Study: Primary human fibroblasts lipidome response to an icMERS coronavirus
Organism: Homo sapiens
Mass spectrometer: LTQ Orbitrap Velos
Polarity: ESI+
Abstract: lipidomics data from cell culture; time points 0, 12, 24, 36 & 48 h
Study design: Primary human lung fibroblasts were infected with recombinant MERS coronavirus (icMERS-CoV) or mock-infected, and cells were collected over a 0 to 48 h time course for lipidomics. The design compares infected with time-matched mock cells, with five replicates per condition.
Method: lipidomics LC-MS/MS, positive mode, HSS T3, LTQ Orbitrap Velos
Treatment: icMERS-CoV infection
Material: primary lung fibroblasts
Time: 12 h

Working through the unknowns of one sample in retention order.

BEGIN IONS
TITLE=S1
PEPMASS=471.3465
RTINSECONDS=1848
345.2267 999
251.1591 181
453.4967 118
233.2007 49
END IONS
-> The ion is C30H47O4+. A better scan would help confirm this. Some main peaks are unassigned, so the spectrum may be mixed.

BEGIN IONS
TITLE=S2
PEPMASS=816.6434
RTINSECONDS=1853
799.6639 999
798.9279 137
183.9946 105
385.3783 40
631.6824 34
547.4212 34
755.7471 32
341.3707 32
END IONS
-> Tentative composition C42H90NO13+. A better scan would help confirm this. Some main peaks are unassigned, so the spectrum may be mixed.

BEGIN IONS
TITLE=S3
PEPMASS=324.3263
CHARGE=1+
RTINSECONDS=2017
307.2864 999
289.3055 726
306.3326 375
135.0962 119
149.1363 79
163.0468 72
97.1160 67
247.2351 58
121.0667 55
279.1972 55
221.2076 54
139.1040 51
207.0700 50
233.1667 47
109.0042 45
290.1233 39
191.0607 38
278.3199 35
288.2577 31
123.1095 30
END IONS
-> Tentative composition C21H42NO+. Some main peaks are unassigned, so the spectrum may be mixed.

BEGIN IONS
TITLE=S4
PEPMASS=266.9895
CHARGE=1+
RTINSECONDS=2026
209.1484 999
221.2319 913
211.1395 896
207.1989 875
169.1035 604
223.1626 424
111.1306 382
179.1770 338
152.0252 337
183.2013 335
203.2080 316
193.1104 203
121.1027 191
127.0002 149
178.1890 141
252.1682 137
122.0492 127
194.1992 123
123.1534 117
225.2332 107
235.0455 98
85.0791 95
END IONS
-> Likely inorganic or metal-containing ion. A better scan would help confirm this. Estimated probability 0.78.

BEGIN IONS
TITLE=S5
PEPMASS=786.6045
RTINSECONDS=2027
183.9919 999 C7H5O4P+•
601.6353 298
768.8119 122
728.6778 85
727.6812 84
751.7560 77
701.4392 71
702.2946 60
769.7094 53
522.5479 45
349.3646 44
699.7625 35
723.4399 34
647.3327 30
363.8431 30
752.7538 30
END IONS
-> Tentative composition C44H85NO8P+. A better scan would help confirm this. Estimated probability 0.54.

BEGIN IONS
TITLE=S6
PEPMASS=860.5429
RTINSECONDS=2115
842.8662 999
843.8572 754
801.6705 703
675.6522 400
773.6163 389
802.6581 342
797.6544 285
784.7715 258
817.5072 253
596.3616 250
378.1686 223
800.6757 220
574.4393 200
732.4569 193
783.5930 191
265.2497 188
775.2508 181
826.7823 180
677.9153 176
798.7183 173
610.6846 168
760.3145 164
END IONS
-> Tentative composition C48H79NO10P+. Some main peaks are unassigned, so the spectrum may be mixed.

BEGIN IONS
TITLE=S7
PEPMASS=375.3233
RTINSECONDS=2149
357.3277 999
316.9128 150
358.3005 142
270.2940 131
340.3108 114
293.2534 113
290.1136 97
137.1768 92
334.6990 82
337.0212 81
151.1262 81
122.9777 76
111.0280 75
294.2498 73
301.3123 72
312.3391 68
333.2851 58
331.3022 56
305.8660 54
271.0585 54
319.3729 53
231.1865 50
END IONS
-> Tentative composition C23H44NaO2+. Another ion of the same compound would help confirm this. Some main peaks are unassigned, so the spectrum may be mixed.

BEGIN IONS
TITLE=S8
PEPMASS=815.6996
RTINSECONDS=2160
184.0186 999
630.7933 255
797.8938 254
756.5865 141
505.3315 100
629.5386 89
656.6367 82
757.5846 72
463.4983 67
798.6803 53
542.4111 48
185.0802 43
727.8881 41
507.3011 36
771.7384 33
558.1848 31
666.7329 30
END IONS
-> Tentative composition C47H96N2O6P+.
